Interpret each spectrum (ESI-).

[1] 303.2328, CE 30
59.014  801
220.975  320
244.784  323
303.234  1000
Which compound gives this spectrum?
The ion is C20H31O2-. A better scan would help confirm this. The spectrum may be mixed. Eluted at 23.1 min.
Peak assignments: 303.234 precursor; 59.014 C2H3O2-

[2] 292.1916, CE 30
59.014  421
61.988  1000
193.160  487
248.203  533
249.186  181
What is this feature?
Ion formula probably C17H26NO3-. Another ion of the same compound would help confirm this. The spectrum may be mixed. Eluted at 23.1 min.
Peak assignments: 249.186 C16H25O2- (HNCO lost); 248.203 C16H26NO- (CO2 lost); 193.160 C13H21O- (C4H5NO2 lost); 59.014 C2H3O2-

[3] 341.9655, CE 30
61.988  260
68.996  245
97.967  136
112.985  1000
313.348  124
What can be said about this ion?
Reads as inorganic or metal-containing ion. A better scan would help confirm this. Eluted at 23.1 min.

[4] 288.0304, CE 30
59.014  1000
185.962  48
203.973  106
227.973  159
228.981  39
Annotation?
Candidate ion formulas, none certain: C7H15NO7PS- 0.11. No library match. The spectrum may be mixed. Eluted at 23.1 min.

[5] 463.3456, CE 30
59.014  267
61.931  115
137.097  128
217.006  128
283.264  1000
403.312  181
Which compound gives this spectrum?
Candidate ion formulas, none certain: C25H51O5S- 0.31; C27H48N2O2P- 0.09. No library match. The spectrum may be mixed. Eluted at 23.1 min.

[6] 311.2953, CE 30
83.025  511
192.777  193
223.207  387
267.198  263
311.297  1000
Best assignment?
Ion formula probably C20H39O2-. The spectrum may be mixed. Eluted at 23.1 min.

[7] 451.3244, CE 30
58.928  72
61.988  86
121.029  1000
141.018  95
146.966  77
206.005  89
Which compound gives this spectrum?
Candidate ion formulas, none certain: C27H47O3S- 0.41. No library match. Eluted at 23.1 min.

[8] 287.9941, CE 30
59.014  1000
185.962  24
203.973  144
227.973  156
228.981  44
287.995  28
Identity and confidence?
Losses from the precursor: C2H4O2 to 227.973. Candidate ion formulas, none certain: C8H8N3O5P2- 0.68. The first would be C8H9N3O5P2 as [M-H]-. Under C8H8N3O5P2-: assigned ions: 227.973 C6H4N3O3P2-, 203.973 C4H4N3O3P2-, 59.014 C2H3O2-. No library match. Eluted at 23.1 min.

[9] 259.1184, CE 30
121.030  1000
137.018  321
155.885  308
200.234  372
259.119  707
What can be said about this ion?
Ion formula probably C12H19O6-. Eluted at 23.1 min.

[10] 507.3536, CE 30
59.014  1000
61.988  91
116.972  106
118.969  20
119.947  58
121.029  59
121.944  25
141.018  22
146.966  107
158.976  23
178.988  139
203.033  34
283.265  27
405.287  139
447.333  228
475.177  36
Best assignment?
Losses from the precursor: C2H4O2 to 447.333. No formula scored well. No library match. Eluted at 23.1 min.

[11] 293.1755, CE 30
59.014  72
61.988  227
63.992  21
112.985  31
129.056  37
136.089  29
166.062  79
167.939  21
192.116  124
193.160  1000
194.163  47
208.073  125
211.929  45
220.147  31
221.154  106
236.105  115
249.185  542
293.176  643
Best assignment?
The ion is C17H25O4-. A better scan would help confirm this. Eluted at 23.1 min.
Peak assignments: 293.176 precursor; 236.105 C13H16O4-•; 221.154 C14H21O2- (C3H4O2 lost); 193.160 C13H21O- (C4H4O3 lost); 192.116 C12H16O2-•; 59.014 C2H3O2-

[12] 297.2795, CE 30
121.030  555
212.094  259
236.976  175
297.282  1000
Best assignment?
Ion formula probably C19H37O2-. The spectrum may be mixed. Eluted at 23.1 min.

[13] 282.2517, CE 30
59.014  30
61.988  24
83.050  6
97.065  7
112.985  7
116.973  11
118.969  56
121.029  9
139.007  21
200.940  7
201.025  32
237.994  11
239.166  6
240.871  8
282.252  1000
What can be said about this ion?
Ion formula probably C18H33O2-. The selected precursor is its M+1 isotope peak. Eluted at 23.1 min.

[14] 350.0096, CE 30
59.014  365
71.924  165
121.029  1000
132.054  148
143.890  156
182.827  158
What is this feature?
Candidate ion formulas, none certain: C15H10Cl2N3O3- 0.27. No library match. Eluted at 23.1 min.

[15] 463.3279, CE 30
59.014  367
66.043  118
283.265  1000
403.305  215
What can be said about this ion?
Ion formula probably C24H47O8-. Another ion of the same compound would help confirm this. Eluted at 23.1 min.

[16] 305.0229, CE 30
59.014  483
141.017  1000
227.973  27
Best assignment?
Probably not a sample metabolite as such: salt cluster ion, C8H12O8Na3-. Eluted at 23.1 min.

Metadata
Source: Caenorhabditis elegans
Acquired on: Thermo Orbitrap ID-X Tribrid
Preparation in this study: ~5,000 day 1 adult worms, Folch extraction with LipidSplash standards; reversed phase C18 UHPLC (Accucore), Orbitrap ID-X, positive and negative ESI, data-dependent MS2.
Medium: NGM plates with OP50, 51 mM NaCl
Time: day 1 adult
Genotype: osm-8(dr170) mutant
Method: negative mode lipidomics, C18
Material: whole worms (day 1 adults)
Dataset: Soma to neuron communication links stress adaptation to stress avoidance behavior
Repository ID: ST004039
